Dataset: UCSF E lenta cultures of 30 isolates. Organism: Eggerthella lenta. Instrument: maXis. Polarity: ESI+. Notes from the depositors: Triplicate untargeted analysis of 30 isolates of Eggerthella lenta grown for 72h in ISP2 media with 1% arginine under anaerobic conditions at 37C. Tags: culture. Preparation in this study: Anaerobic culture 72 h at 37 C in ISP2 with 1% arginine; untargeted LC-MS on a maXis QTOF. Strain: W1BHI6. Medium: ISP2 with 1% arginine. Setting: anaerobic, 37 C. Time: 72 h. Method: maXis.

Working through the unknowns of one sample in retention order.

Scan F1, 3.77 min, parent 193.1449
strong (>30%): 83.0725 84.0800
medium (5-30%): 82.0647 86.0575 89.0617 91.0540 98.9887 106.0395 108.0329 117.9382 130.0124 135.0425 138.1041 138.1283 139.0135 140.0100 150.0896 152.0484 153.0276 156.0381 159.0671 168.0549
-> Candidate ion formulas, none certain: C10H17N4+ 0.13. By mass alone: 138.1283 C9H16N+, 106.0395 C5H4N3+, 84.0800 C5H10N+, 82.0647 C5H8N+. Often a marker: 84.0800 (lysine or pipecolate immonium); isomers are possible.

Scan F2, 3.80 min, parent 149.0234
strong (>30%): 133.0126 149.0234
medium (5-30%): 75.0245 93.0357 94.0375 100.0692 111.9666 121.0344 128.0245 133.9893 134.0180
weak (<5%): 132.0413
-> Tentative composition C8H5O3+.

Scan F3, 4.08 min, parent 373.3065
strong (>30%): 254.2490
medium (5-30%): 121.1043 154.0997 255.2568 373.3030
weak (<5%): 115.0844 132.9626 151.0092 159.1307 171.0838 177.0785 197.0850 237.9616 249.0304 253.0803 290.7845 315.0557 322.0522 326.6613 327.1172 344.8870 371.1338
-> C20H41N2O4+; most likely C20H40N2O4 as [M+H]+. No structure assigned. Class: Carboxylic acids and derivatives.
Possible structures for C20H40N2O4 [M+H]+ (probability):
- CCCCCCCCCCCCCC(=O)NCCN(CCO)CC(=O)O 0.44
- other 0.56
Fragment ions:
- 254.2490: C16H32NO+
- 373.3030: C20H41N2O4+ (precursor)

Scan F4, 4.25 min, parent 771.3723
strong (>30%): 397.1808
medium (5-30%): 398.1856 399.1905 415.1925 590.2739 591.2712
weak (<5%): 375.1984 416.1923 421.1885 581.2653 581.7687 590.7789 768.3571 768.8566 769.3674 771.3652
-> Tentative composition C44H60NaO6S2+.

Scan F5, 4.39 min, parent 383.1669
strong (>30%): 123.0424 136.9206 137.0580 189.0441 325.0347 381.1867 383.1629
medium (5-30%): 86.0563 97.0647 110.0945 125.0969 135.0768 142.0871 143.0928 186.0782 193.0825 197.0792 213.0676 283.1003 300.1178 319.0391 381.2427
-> By mass alone: 143.0928 C5H11N4O+, 142.0871 C7H12NO2+, 125.0969 C8H13O+.

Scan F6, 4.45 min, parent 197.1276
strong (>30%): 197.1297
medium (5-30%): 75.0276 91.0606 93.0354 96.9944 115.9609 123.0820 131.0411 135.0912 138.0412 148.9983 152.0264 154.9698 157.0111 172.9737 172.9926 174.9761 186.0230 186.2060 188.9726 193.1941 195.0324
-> Tentative composition C10H17N2O2+. A better scan would help confirm this. Much of the strong signal is not assigned to this ion.

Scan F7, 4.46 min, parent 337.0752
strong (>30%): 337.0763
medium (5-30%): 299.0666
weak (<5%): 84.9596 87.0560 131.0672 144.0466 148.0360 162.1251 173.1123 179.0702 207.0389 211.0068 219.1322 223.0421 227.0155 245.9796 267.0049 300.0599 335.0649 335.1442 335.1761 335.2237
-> Reads as siloxane background ion. A better scan would help confirm this.

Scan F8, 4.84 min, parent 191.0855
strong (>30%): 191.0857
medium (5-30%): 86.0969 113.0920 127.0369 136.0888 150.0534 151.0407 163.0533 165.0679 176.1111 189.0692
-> Neutral losses: C2H4 to 163.0533. By mass alone: 86.0969 C5H12N+. Often a marker: 86.0969 (leucine or isoleucine immonium); isomers are possible.

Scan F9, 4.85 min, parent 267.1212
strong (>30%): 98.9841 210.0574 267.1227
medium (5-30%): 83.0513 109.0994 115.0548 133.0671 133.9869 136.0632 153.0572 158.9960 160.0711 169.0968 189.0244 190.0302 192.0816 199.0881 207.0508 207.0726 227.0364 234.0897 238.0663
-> Tentative composition C12H20NaO5+. This spectrum alone may not be enough to confirm it. Much of the strong signal is not assigned to this ion.

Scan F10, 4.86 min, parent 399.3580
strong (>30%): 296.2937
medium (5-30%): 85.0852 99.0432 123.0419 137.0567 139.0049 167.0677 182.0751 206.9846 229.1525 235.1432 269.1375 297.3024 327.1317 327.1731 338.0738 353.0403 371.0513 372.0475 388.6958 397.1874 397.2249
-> C23H47N2O3+; most likely C23H46N2O3 as [M+H]+. No structure assigned.
Possible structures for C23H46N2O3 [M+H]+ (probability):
- pendecamaine, CCCCCCCCCCCCCCCC(=O)NCCC[N+](C)(C)CC(=O)[O-] 0.49
- other 0.51
Fragment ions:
- 99.0432: C5H7O2+
- 296.2937: C19H38NO+

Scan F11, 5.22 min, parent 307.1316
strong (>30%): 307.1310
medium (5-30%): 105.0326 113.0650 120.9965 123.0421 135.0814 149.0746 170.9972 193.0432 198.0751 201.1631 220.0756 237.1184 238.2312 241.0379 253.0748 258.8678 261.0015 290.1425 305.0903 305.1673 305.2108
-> The ion is C18H20NaO3+. This ion alone may not settle the call.

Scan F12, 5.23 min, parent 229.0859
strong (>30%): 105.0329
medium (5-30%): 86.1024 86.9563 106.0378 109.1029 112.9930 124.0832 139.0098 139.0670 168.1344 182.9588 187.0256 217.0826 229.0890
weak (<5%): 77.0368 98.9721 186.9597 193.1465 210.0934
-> C14H13O3+; most likely C14H12O3 as [M+H]+. No structure assigned.
Possible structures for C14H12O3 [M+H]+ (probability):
- Benzilic acid, O=C(O)C(O)(c1ccccc1)c1ccccc1 0.22
- 2-Methoxyphenyl benzoate, COc1ccccc1OC(=O)c1ccccc1 0.07
- (3-hydroxy-4-methylphenyl) benzoate, Cc1ccc(OC(=O)c2ccccc2)cc1O 0.04
- other 0.67
Fragment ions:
- 105.0329: C7H5O+
- 229.0890: C14H13O3+ (precursor)

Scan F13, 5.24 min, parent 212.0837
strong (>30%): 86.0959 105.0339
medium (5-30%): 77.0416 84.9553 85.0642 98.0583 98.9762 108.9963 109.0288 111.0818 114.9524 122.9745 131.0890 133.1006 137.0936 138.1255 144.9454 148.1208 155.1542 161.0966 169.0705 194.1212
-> By mass alone: 133.1006 C10H13+, 86.0959 C5H12N+. Often a marker: 86.0959 (leucine or isoleucine immonium); isomers are possible.

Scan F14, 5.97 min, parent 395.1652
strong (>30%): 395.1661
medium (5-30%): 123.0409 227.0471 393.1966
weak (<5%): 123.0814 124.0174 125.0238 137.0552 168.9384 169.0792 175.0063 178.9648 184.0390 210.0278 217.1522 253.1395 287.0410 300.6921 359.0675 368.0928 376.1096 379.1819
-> By mass alone: 125.0238 C6H5O3+, 123.0814 C8H11O+.

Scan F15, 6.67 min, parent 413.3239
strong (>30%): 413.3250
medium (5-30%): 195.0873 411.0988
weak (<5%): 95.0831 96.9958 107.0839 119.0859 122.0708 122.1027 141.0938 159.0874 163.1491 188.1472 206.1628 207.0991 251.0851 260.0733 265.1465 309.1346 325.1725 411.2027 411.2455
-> By mass alone: 163.1491 C12H19+, 122.0708 C6H8N3+, 119.0859 C9H11+.

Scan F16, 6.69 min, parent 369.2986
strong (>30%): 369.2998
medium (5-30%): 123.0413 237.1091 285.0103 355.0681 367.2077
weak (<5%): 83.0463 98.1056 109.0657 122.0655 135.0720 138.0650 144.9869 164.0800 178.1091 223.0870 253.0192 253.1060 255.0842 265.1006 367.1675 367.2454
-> By mass alone: 109.0657 C7H9O+.

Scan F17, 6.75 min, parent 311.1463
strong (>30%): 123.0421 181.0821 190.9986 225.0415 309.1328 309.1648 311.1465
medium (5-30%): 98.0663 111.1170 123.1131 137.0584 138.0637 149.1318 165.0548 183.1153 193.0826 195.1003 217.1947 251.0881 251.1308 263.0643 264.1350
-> By mass alone: 111.1170 C8H15+.

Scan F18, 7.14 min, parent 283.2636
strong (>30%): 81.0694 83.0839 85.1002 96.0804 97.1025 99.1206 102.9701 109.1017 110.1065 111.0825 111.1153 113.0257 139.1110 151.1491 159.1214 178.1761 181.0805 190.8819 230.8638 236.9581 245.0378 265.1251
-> Tentative composition C18H35O2+. Much of the strong signal is not assigned to this ion.

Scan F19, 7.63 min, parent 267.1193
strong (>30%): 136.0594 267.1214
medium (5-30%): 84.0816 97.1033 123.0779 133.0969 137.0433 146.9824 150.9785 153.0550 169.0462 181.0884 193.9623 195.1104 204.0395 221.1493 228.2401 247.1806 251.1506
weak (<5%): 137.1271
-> By mass alone: 133.0969 C5H13N2O2+.

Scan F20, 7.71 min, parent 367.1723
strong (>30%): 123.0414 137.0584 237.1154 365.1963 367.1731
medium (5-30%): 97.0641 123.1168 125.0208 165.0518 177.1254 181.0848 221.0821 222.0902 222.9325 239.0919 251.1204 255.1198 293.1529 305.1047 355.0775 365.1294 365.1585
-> Tentative composition C17H28NaO7+. This spectrum alone may not be enough to confirm it.

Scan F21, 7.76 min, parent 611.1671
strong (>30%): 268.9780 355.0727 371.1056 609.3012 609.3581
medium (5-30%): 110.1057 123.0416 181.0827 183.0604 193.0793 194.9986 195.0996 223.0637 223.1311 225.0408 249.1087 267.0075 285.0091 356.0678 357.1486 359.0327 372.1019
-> Reads as siloxane background ion. A better scan would help confirm this.

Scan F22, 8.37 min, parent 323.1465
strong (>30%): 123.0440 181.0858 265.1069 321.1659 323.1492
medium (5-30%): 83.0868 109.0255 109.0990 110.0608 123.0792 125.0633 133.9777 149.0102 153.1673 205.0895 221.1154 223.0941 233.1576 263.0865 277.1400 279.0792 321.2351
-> Neutral losses: CH2O2 to 277.1400. By mass alone: 110.0608 C6H8NO+.
